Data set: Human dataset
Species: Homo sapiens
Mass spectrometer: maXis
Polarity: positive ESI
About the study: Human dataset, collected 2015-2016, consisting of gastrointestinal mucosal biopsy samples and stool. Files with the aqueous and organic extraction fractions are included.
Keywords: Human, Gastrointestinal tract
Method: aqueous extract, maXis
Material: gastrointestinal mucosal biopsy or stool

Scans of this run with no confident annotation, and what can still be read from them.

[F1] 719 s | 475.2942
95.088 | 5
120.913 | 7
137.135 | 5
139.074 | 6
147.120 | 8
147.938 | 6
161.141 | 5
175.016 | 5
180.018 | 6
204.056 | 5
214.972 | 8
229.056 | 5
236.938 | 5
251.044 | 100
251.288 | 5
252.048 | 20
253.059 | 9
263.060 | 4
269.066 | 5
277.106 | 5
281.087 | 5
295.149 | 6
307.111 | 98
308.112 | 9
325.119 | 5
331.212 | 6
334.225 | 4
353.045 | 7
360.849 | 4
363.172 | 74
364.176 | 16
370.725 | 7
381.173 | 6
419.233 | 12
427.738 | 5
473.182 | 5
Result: Tentative composition C28H44O4P+. A better scan would help confirm this. (p = 0.69).
Candidates for C28H43O4P [M+H]+, with the chance of each: CC(C)(C)CC(C)(C)c1ccc(OP(=O)(O)Oc2ccc(C(C)(C)CC(C)(C)C)cc2)cc1 (0.19) | bis(2,4-ditert-butylphenyl) hydrogen phosphate, CC(C)(C)c1ccc(OP(=O)(O)Oc2ccc(C(C)(C)C)cc2C(C)(C)C)c(C(C)(C)C)c1 (0.06) | bis(4-tert-butylphenyl) 2-ethylhexyl phosphate, CCCCC(CC)COP(=O)(Oc1ccc(C(C)(C)C)cc1)Oc1ccc(C(C)(C)C)cc1 (0.05) | bis(4-octylphenyl) hydrogen phosphate, CCCCCCCCc1ccc(OP(=O)(O)Oc2ccc(CCCCCCCC)cc2)cc1 (0.04) | other (0.66)

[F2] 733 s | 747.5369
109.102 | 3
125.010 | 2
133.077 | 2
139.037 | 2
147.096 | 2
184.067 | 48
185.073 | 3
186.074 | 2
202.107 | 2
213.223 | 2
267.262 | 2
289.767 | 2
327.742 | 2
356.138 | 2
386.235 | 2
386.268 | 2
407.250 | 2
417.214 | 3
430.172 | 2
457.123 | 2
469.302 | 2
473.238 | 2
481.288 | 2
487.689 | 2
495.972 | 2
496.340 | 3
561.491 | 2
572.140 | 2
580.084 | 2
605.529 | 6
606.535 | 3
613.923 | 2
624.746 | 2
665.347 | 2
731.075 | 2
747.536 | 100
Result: Tentative composition C43H76N2O6P+. A better scan would help confirm this.

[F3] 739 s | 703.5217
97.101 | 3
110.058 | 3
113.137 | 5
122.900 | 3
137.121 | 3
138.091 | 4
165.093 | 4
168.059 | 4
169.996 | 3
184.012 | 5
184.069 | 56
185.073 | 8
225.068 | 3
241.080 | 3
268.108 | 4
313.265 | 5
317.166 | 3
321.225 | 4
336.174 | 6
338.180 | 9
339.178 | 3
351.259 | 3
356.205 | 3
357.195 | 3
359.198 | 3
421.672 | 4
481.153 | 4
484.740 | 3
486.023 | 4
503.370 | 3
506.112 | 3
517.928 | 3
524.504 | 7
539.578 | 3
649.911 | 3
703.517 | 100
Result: Tentative composition C39H76O8P+. A better scan would help confirm this.

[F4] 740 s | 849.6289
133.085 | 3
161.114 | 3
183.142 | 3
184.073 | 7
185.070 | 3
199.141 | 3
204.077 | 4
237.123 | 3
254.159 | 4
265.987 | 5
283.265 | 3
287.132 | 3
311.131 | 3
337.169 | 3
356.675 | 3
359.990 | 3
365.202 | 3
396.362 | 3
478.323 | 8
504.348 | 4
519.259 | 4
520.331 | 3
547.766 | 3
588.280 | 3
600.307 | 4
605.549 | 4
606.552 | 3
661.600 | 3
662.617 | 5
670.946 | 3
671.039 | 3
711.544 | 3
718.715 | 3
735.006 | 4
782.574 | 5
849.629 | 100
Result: Tentative composition C45H90N2O10P+. Another ion of the same compound would help confirm this.

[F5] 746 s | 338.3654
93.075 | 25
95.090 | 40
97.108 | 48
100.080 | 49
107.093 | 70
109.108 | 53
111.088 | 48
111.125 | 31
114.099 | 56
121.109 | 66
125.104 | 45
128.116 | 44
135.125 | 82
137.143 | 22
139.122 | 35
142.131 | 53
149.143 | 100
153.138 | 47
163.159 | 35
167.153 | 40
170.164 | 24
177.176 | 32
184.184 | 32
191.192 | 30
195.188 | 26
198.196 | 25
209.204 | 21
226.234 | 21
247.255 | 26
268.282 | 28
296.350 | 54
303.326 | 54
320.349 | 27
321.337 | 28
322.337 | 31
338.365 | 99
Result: Neutral losses: NH3 to 321.337, H2O + NH3 to 303.326. By mass alone: 128.116 C6H14N3+. Formula: undetermined. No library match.

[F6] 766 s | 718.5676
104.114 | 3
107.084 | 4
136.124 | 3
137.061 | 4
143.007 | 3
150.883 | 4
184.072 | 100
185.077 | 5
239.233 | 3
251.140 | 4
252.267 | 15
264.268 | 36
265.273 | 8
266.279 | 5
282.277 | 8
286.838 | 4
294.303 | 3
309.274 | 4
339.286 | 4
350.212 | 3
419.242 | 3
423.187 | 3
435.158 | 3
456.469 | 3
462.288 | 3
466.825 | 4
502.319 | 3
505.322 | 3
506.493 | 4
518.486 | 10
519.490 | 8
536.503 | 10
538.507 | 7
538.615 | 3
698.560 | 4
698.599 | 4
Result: Probably PC O-32:1, C40H80NO7P, as [M+H]+. A better scan would help confirm this. (p = 0.85)

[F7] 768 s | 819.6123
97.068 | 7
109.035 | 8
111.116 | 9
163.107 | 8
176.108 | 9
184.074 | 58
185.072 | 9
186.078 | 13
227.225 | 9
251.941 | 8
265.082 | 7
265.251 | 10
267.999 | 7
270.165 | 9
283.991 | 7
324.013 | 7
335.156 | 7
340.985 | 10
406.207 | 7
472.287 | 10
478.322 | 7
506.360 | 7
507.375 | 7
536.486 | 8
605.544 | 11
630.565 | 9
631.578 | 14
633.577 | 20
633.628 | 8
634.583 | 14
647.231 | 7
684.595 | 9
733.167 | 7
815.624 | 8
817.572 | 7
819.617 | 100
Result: A weak lead: PC 36:2;O, C44H84NO9P, [M+NH4]+. A better scan would help confirm this. (p = 0.63)

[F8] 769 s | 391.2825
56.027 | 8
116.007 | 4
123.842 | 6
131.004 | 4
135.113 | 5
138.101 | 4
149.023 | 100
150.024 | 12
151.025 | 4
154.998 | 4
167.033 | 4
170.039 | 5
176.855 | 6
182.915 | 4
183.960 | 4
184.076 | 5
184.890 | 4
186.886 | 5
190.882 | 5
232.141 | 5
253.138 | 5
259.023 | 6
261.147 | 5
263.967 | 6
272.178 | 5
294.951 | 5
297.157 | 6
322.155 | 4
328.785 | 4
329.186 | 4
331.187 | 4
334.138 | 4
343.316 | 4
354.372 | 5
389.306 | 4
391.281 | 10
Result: [M+H]+ of C24H38O4; a weak lead is Dioctyl Phthalate, CCCCCCCCOC(=O)c1ccccc1C(=O)OCCCCCCCC or something close to it. Class: Benzene and substituted derivatives. (p = 0.58)

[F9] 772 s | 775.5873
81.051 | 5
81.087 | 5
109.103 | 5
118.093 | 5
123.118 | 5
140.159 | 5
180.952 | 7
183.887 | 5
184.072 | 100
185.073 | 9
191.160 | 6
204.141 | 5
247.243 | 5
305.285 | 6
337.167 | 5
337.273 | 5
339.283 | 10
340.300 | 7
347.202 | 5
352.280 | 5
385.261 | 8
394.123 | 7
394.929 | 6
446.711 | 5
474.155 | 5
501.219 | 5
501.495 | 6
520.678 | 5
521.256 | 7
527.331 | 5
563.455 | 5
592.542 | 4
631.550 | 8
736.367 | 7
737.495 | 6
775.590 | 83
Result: Probably PC 34:2, C42H80NO8P, as [M+NH4]+. A better scan would help confirm this. (p = 0.80)

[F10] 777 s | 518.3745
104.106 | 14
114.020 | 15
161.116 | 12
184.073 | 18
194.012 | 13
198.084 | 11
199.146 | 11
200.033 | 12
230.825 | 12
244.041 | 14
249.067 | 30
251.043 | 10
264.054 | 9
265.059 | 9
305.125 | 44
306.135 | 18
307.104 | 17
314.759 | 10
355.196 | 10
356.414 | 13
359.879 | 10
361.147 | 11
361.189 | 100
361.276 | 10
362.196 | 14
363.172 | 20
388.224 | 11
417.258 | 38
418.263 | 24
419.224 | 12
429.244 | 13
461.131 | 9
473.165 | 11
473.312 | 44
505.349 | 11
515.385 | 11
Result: Neutral losses: C2H7N to 473.312. By mass alone: 104.106 C5H14NO+. Formula: undetermined. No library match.

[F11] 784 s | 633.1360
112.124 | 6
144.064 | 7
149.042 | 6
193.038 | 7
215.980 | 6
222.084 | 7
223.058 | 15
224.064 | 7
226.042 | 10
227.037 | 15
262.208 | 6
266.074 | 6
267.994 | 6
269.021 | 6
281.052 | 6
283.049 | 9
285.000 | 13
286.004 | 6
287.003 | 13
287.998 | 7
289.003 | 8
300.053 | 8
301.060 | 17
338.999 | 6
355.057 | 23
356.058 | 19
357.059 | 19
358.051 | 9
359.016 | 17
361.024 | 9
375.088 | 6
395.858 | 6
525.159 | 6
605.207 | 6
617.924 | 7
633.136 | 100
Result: Tentative composition C27H30NaO16+. A better scan would help confirm this. (p = 0.73)

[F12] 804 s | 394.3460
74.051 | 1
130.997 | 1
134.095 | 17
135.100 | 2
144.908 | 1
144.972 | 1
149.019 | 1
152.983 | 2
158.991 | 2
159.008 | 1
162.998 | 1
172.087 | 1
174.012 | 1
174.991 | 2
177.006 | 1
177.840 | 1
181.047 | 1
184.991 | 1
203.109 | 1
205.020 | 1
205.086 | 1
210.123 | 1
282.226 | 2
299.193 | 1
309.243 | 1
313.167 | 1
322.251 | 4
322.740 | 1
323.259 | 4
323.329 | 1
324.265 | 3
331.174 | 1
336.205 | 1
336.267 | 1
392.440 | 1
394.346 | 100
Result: Tentatively DODPA, CC(C)(C)CC(C)(C)c1ccc(Nc2ccc(C(C)(C)CC(C)(C)C)cc2)cc1 (C28H43N, [M+H]+). Class: Benzene and substituted derivatives. (p = 0.53).
Candidates for C28H43N [M+H]+, with the chance of each: DODPA, CC(C)(C)CC(C)(C)c1ccc(Nc2ccc(C(C)(C)CC(C)(C)C)cc2)cc1 (0.53) | CCC(C)CC(C)(C)c1ccc(Nc2ccc(C(C)(C)CC(C)(C)C)cc2)cc1 (0.05) | other (0.42)

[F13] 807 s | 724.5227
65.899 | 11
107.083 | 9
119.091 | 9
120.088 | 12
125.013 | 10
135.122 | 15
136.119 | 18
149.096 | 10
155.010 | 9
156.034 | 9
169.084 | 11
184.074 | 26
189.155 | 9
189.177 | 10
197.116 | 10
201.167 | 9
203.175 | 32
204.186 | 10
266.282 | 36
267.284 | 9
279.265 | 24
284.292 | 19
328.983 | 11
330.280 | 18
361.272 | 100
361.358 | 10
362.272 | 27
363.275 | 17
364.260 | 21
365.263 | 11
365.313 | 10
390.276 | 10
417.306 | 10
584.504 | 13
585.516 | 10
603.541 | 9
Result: Main product ions: 361.272 C23H37O3+, 266.282 C18H36N+, 184.074 C12H10NO+. Tentative composition C41H75NO7P+. Class: Glycerophospholipids. (p = 0.88)

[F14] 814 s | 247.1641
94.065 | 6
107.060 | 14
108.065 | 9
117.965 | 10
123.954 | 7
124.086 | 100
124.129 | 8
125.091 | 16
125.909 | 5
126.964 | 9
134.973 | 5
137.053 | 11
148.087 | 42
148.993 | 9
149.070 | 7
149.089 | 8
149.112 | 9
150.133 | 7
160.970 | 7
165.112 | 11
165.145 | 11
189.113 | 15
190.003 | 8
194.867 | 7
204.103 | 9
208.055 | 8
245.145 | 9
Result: Tentative composition C11H23N2O4+.

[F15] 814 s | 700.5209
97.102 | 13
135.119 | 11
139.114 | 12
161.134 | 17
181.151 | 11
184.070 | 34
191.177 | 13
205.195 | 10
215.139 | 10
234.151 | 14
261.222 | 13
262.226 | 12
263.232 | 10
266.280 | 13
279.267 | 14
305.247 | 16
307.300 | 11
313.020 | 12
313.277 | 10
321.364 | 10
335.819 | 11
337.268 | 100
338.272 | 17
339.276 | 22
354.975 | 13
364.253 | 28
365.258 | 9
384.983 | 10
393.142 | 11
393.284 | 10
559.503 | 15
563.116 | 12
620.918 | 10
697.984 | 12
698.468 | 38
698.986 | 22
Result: Neutral losses: C2H8NO4P to 559.503. Composition C39H75NO7P+; not identified further. A better scan would help confirm this.

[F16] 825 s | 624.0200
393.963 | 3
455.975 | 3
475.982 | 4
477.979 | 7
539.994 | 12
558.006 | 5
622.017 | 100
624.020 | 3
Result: Reads as inorganic or metal-containing ion. (p = 0.80)
